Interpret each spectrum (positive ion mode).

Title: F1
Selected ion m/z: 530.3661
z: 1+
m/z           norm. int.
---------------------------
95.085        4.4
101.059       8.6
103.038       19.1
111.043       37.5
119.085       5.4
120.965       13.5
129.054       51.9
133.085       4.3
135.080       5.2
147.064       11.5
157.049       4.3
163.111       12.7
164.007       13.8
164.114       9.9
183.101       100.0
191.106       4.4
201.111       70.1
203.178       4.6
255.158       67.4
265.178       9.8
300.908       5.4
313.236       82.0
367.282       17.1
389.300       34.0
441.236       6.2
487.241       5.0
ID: Small ions: 135.080 C9H11O+, 129.054 C6H9O3+, 119.085 C9H11+, 111.043 C6H7O2+, 103.038 C4H7O3+, 101.059 C5H9O2+. RT 19.3 min.

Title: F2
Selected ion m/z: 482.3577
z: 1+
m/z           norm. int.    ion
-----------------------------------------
104.106       100.0         C5H14NO+
184.072       17.1          C5H15NO4P+
397.778       6.1
482.355       28.0          precursor
ID: Ion formula probably C24H53NO6P+. This scan alone may not settle the call. (p = 0.75). RT 19.5 min.

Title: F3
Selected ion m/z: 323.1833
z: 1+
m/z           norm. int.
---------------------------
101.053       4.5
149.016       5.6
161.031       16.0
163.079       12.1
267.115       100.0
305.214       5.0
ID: Ion formula probably C18H27O5+. This scan alone may not settle the call. Some main peaks are unassigned, so the spectrum may be mixed. RT 19.5 min.

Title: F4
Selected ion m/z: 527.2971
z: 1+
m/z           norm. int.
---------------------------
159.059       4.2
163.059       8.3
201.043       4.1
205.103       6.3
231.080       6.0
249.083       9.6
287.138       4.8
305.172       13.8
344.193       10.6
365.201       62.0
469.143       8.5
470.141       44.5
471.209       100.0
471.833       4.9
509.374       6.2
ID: Ion formula probably C31H43O7+. This scan alone may not settle the call. Some main peaks are unassigned, so the spectrum may be mixed. RT 19.4 min.

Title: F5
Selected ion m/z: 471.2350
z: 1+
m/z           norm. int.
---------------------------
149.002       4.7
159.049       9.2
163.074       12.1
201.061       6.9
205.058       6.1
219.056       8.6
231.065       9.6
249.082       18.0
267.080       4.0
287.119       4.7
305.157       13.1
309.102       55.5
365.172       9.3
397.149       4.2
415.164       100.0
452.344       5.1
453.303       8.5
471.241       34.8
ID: Composition C27H35O7+; not identified further. This scan alone may not settle the call. Some main peaks are unassigned, so the spectrum may be mixed. RT 19.5 min.

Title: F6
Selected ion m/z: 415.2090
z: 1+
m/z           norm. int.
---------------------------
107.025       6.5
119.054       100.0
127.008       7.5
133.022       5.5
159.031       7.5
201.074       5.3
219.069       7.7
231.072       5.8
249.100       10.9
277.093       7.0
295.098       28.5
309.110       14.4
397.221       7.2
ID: Composition C24H31O6+; not identified further. This scan alone may not settle the call. RT 19.5 min.

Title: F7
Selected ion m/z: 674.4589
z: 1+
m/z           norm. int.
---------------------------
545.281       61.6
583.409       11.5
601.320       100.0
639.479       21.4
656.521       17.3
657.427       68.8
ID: Ion formula probably C39H64NO8+. This scan alone may not settle the call. Some main peaks are unassigned, so the spectrum may be mixed. RT 19.3 min.

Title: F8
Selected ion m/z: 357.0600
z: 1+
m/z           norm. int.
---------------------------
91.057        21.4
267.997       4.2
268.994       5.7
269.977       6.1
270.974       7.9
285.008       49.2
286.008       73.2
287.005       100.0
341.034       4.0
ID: Likely inorganic or metal-containing ion. This scan alone may not settle the call. (p = 0.73). RT 19.7 min.

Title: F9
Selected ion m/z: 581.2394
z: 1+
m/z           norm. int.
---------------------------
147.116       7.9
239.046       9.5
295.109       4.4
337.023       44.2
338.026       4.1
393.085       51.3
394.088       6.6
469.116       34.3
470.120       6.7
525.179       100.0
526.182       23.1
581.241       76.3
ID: Precursor loses C4H8 to 525.179. Small ions: 147.116 C11H15+. RT 19.4 min.

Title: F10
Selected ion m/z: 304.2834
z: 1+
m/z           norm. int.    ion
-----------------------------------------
91.054        1.8           C7H7+
118.086       1.3           C5H12NO2+
122.081       11.8          C4H12NO3+
212.236       6.5           C14H30N+
242.247       3.1           C15H32NO+
248.172       0.9
256.262       13.3          C16H34NO+
258.229       2.8
286.224       0.5
286.273       1.5           C17H36NO2+
304.281       100.0         precursor
ID: Tentatively N,N-bis(2-hydroxyethyl)tridecan-1-amine oxide, CCCCCCCCCCCCC[N+]([O-])(CCO)CCO or a related isomer (C17H37NO3, [M+H]+). (p = 0.51). RT 19.2 min.
Chance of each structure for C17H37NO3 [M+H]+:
N,N-bis(2-hydroxyethyl)tridecan-1-amine oxide, CCCCCCCCCCCCC[N+]([O-])(CCO)CCO: 36%
none of these: 64%

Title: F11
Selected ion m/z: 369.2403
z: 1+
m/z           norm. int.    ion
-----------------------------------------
95.085        3.6           C7H11+
97.101        1.8           C7H13+
106.086       1.1
109.101       2.5           C8H13+
111.080       1.7           C7H11O+
119.085       7.8           C9H11+
121.100       1.3           C9H13+
122.104       1.1
123.116       1.3           C9H15+
133.064       1.6           C9H9O+
135.116       2.3           C10H15+
137.095       1.3           C9H13O+
149.131       1.3           C11H17+
161.131       1.4           C12H17+
163.074       2.6           C10H11O2+
201.054       1.8           C12H9O3+
233.151       1.3           C15H21O2+
239.105       2.2           C16H15O2+
245.152       1.3           C16H21O2+
257.116       9.0           C16H17O3+
257.189       6.4           C18H25O+
259.168       12.5          C17H23O2+
270.277       1.1
285.146       4.5           C18H21O3+
285.182       2.9           C19H25O2+
287.139       3.9
295.168       2.0           C20H23O2+
299.117       1.7
313.141       2.4
313.176       13.7
323.234       1.7           C23H31O+
327.076       11.6
341.216       2.0
341.242       2.3
351.230       7.1           C24H31O2+
369.241       100.0         precursor
ID: Composition C24H33O3+; not identified further. (p = 0.95). RT 19.1 min.

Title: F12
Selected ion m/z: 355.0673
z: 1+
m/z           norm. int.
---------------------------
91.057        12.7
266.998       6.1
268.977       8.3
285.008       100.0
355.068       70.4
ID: Likely siloxane background ion. (p = 0.95). RT 19.6 min.

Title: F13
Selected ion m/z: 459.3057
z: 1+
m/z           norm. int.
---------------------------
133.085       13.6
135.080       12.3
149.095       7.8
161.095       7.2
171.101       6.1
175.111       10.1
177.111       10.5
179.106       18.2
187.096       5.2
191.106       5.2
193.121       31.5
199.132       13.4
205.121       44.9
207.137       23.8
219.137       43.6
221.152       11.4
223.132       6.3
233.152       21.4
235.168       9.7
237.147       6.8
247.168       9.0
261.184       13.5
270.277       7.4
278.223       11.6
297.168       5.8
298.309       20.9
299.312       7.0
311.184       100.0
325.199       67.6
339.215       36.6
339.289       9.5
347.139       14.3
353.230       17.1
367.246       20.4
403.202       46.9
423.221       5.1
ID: Small ions: 171.101 C9H15O3+, 149.095 C10H13O+, 135.080 C9H11O+, 133.085 C6H13O3+. RT 19.2 min.

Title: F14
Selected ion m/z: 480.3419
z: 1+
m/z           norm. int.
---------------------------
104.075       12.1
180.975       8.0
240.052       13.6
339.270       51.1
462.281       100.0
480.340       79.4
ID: Composition C24H51NO6P+; not identified further. This scan alone may not settle the call. Some main peaks are unassigned, so the spectrum may be mixed. RT 19.1 min.

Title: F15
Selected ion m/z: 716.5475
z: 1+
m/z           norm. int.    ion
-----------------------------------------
97.101        9.7           C7H13+
111.116       4.3           C8H15+
117.090       14.9          C6H13O2+
133.085       100.0         C6H13O3+
177.111       14.6          C8H17O4+
184.072       29.3          C9H12O4+•
ID: Tentatively CCCCCCCCCCCCCCOCCOCCOCCOCCOCCOCCOCCOCCOCCOCCOCCO or a related isomer (C36H74O12, [M+NH4]+). Likely class: Organooxygen compounds. (p = 0.50). RT 19.3 min.
Chance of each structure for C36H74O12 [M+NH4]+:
CCCCCCCCCCCCCCOCCOCCOCCOCCOCCOCCOCCOCCOCCOCCOCCO: 50%
none of these: 50%

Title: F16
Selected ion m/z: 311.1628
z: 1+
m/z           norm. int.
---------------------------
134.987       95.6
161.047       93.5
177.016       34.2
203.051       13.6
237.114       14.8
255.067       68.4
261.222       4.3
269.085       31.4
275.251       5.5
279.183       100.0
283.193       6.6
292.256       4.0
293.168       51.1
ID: Composition C20H23O3+; not identified further. This scan alone may not settle the call. Some main peaks are unassigned, so the spectrum may be mixed. RT 19.1 min.

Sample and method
Source: Homo sapiens
Instrument: LTQ Orbitrap Velos
Preparation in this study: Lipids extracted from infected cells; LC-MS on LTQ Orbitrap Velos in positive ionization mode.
Strain: 2B4
Treatment: mock infection
Material: cells
Time: 48 h post-infection
Dose: MOI 5
Method: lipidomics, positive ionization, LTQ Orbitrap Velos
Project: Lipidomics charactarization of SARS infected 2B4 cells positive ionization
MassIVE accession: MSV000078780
